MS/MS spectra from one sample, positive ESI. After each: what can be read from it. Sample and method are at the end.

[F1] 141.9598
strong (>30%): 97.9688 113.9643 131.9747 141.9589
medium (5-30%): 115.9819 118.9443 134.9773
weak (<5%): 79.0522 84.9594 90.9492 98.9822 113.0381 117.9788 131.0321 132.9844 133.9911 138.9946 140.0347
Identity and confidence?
Likely inorganic or metal-containing ion. Elutes at 891 s.

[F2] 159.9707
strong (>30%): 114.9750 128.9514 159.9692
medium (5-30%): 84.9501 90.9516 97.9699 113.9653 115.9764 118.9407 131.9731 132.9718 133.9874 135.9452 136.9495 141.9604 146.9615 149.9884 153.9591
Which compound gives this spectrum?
Best ion formula, uncertain: C4H2NO4S+. A better scan would help confirm this. Elutes at 892 s.

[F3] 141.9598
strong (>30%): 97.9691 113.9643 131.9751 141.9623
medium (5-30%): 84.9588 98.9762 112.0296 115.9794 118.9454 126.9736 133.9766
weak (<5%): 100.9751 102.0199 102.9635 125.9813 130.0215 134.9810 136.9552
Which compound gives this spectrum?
Likely inorganic or metal-containing ion. Elutes at 892 s.

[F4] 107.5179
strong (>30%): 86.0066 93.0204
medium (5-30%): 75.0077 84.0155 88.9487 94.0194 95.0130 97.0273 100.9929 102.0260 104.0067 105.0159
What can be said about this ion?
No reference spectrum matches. No confident formula. Elutes at 892 s.

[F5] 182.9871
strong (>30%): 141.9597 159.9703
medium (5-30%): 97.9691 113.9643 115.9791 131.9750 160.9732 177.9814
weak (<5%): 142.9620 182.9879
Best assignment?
Likely inorganic or metal-containing ion. Elutes at 893 s.

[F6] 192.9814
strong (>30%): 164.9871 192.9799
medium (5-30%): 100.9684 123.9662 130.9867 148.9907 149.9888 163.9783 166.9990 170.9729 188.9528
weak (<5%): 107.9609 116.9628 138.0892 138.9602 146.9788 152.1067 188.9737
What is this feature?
Likely inorganic or metal-containing ion. A better scan would help confirm this. Elutes at 893 s.

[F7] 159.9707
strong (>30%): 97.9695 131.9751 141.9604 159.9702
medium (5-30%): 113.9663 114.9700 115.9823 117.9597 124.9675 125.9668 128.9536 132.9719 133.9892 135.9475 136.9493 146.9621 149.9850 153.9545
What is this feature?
Likely inorganic or metal-containing ion. Elutes at 894 s.

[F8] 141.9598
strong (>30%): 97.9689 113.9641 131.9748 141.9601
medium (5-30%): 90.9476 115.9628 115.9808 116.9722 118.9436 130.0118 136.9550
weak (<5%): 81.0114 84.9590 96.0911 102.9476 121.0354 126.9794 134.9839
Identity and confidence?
Likely inorganic or metal-containing ion. Elutes at 894 s.

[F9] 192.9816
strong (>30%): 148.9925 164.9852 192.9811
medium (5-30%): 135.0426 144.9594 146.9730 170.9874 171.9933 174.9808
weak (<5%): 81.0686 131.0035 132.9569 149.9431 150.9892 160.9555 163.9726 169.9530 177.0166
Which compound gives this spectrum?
Likely inorganic or metal-containing ion. A better scan would help confirm this. Elutes at 895 s.

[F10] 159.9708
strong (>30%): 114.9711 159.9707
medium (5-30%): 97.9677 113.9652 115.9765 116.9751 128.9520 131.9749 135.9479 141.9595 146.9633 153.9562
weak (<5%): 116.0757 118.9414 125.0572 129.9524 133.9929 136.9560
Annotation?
Likely inorganic or metal-containing ion. Elutes at 895 s.

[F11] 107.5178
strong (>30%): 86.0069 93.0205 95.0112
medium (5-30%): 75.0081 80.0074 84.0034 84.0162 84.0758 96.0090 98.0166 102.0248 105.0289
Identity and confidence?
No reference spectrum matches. No confident formula. Elutes at 895 s.

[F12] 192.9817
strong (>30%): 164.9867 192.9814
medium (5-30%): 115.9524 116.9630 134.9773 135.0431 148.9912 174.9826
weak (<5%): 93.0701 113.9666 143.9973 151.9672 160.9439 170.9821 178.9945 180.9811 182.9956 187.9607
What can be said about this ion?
Likely inorganic or metal-containing ion. A better scan would help confirm this. Elutes at 895 s.

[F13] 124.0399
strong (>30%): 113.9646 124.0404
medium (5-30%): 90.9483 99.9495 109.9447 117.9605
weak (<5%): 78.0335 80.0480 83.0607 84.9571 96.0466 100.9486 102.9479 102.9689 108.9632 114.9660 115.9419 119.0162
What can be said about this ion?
Likely inorganic or metal-containing ion. A better scan would help confirm this. Elutes at 895 s.

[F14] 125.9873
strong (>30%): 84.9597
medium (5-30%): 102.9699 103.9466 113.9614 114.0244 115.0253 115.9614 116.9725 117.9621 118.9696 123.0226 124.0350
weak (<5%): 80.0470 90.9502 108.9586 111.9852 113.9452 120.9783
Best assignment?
Likely inorganic or metal-containing ion. Elutes at 897 s.

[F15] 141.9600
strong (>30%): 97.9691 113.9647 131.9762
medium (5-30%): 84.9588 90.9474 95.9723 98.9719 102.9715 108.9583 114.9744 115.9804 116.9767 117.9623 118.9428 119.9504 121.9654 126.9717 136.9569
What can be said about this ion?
Likely inorganic or metal-containing ion. Elutes at 897 s.

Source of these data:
Mass spectrometer: maXis
Study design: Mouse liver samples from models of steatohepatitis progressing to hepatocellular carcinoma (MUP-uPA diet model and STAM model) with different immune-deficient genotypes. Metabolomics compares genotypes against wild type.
Run details: run type: blank
Project: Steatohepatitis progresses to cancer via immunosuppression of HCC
Keywords: HCC, NAFLD, NASH
Repository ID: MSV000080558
